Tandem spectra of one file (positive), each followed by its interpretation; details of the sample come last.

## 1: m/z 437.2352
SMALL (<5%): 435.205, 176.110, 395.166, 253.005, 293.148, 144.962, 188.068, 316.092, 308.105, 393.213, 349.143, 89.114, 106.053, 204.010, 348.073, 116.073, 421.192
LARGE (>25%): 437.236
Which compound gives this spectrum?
Tentative composition C18H38NaO10+. Another ion of the same compound would help confirm this. Eluted at 0.6 min.

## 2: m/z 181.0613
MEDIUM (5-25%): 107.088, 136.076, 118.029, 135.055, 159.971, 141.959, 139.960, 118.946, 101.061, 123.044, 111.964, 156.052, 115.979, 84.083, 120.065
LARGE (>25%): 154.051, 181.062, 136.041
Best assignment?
Losses from the precursor: HCN to 154.051. Tentative composition C8H9N2O3+. The call may need more than this one scan. Eluted at 0.7 min.

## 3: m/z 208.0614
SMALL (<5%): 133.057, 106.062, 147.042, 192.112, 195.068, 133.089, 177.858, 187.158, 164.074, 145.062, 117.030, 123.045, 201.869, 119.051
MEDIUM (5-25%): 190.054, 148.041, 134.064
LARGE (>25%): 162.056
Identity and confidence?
Losses from the precursor: CH2O2 to 162.056, C2H4O2 to 148.041. Tentative composition C10H10NO4+. A better scan would help confirm this. Eluted at 0.7 min.
Chance of each structure for C10H9NO4 [M+H]+: 2-(7-hydroxy-2-oxo-1,3-dihydroindol-3-yl)acetic acid, O=C(O)CC1C(=O)Nc2c(O)cccc21 0.09; 2-(6-hydroxy-2-oxo-1,3-dihydroindol-3-yl)acetic acid, O=C(O)CC1C(=O)Nc2cc(O)ccc21 0.03; other 0.88

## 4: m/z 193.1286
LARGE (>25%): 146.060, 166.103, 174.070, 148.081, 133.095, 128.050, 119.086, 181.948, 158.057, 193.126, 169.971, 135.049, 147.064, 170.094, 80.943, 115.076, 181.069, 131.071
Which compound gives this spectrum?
No annotation. Eluted at 1.0 min.

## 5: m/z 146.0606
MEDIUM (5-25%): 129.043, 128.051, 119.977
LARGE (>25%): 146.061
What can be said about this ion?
Tentative composition C9H8NO+. Eluted at 1.3 min.

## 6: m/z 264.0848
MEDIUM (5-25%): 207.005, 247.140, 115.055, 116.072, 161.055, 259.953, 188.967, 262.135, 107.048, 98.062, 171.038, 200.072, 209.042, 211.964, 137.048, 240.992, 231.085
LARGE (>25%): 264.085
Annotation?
Not annotated. Eluted at 1.4 min.

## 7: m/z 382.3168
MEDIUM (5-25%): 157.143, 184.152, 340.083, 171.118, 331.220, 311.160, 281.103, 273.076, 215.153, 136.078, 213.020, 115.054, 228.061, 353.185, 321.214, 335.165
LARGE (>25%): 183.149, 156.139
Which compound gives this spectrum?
Small ions: 171.118 C13H15+, 156.139 C9H18NO+. Eluted at 1.5 min.

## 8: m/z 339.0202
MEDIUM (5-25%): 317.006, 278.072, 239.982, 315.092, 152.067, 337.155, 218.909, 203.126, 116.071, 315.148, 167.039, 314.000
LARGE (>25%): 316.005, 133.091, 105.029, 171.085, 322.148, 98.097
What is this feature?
Small ions: 116.071 C5H10NO2+, 98.097 C6H12N+. Eluted at 2.2 min.

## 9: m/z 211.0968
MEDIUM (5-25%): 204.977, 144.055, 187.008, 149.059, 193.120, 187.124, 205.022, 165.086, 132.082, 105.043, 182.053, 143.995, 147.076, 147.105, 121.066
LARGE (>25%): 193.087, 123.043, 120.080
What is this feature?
Losses from the precursor: H2O to 193.087. Small ions: 144.055 C8H6N3+, 132.082 C9H10N+, 121.066 C8H9O+. Eluted at 2.2 min.

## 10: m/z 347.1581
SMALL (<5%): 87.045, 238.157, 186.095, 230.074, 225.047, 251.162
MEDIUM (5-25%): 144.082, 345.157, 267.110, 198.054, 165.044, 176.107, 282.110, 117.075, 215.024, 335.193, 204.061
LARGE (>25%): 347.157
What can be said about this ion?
Tentative composition C16H24N2NaO5+. Another ion of the same compound would help confirm this. Eluted at 2.2 min.

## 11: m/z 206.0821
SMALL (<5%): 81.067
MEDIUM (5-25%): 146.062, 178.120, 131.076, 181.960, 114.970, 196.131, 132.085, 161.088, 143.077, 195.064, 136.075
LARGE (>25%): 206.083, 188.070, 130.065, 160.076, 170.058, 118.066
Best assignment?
Losses from the precursor: CH2O2 to 160.076, C2H4O2 to 146.062. Main product ions: 188.070 C11H10NO2+, 160.076 C10H10NO+, 130.065 C9H8N+, 118.066 C8H8N+. [M+H]+ of C11H11NO3, probably Indolelactic acid, O=C(O)C(O)Cc1c[nH]c2ccccc12. Eluted at 2.2 min.
Chance of each structure for C11H11NO3 [M+H]+: Indolelactic acid, O=C(O)C(O)Cc1c[nH]c2ccccc12 0.87; other 0.13

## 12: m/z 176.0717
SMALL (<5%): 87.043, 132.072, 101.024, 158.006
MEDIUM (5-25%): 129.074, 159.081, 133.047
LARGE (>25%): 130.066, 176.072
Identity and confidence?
Losses from the precursor: CH2O2 to 130.066. Tentative composition C10H10NO2+. A better scan would help confirm this. Eluted at 2.5 min.
Chance of each structure for C10H9NO2 [M+H]+: Indole-3-acetic acid, O=C(O)Cc1c[nH]c2ccccc12 0.45; other 0.55

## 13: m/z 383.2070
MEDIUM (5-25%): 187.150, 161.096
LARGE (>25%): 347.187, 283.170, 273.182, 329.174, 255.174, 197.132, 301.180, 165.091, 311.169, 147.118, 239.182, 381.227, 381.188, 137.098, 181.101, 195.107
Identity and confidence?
Losses from the precursor: 2 H2O to 347.187. Eluted at 2.6 min.

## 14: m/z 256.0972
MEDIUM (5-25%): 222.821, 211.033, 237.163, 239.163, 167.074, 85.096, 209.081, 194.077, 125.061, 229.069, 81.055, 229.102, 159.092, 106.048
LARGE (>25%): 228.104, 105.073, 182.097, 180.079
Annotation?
Losses from the precursor: C2H2O3 to 182.097. Tentative composition C15H14NO3+. Much of the strong signal is not assigned to this ion. Eluted at 2.7 min.

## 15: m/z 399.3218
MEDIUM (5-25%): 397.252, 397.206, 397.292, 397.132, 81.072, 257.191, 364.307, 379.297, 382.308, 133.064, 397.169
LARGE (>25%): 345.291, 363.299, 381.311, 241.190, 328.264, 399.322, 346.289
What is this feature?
Losses from the precursor: 3 H2O to 345.291. Eluted at 2.9 min.

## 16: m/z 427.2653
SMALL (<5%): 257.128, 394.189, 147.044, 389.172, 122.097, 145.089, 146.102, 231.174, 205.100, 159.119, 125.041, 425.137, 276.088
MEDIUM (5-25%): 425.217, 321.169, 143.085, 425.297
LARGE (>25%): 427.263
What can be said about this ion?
Small ions: 122.097 C8H12N+. Eluted at 2.9 min.

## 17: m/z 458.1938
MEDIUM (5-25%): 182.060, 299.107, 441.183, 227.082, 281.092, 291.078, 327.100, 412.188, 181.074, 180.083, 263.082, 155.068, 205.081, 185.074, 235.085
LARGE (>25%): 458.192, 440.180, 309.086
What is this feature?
Losses from the precursor: CH2O2 to 412.188. Eluted at 3.0 min.

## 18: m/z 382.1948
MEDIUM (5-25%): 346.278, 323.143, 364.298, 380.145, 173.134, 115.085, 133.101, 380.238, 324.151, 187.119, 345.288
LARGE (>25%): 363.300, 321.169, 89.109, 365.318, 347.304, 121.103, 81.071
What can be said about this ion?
Small ions: 133.101 C10H13+. Eluted at 3.1 min.

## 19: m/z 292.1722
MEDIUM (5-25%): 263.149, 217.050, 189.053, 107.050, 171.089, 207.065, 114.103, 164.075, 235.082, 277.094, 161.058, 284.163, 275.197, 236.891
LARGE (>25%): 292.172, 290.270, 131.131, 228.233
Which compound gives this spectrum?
Unassigned. Eluted at 3.2 min.

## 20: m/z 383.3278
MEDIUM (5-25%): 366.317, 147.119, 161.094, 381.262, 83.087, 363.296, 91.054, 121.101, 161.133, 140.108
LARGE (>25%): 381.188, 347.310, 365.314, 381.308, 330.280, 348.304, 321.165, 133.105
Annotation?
Small ions: 161.133 C12H17+, 140.108 C8H14NO+, 121.101 C9H13+, 91.054 C7H7+. Eluted at 3.2 min.

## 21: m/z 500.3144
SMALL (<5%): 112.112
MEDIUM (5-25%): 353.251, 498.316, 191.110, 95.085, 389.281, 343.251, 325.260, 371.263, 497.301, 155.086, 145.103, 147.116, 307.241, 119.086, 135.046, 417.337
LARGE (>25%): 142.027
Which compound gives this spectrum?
Main product ions: 142.027 C2H9NO4P+, 95.085 C7H11+. Tentative composition C26H47NO6P+. Eluted at 3.2 min.

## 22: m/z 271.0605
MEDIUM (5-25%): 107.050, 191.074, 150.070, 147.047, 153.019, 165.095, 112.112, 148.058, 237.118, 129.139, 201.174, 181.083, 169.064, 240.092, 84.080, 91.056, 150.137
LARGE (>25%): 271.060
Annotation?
Small ions: 107.050 C7H7O+. Eluted at 3.2 min.

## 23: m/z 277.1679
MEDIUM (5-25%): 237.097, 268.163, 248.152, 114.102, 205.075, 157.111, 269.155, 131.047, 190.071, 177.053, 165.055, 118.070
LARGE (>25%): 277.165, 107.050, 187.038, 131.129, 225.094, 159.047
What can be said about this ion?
Small ions: 131.129 C5H15N4+. Eluted at 3.3 min.

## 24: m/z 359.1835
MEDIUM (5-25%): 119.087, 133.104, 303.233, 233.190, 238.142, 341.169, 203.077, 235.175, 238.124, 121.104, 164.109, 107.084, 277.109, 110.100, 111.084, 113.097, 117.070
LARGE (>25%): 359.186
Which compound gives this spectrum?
Fragment formulas: 233.190 C16H25O+, 117.070 C9H9+, 113.097 C7H13O+. Tentative composition C19H28NaO5+. Eluted at 3.3 min.

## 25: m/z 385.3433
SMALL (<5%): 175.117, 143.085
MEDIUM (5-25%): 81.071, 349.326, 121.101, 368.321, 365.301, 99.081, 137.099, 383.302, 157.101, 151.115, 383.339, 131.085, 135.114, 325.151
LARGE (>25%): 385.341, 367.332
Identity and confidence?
Losses from the precursor: H2O to 367.332. Small ions: 157.101 C12H13+, 99.081 C6H11O+. Eluted at 3.3 min.

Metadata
Species: Homo sapiens
Acquired on: maXis
Preparation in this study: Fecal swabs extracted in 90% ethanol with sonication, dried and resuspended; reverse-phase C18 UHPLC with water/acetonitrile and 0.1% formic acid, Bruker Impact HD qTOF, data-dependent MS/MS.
Material: feces (swab extract)
Extract: 90% ethanol
Project: AMG 500 09202016
Tags: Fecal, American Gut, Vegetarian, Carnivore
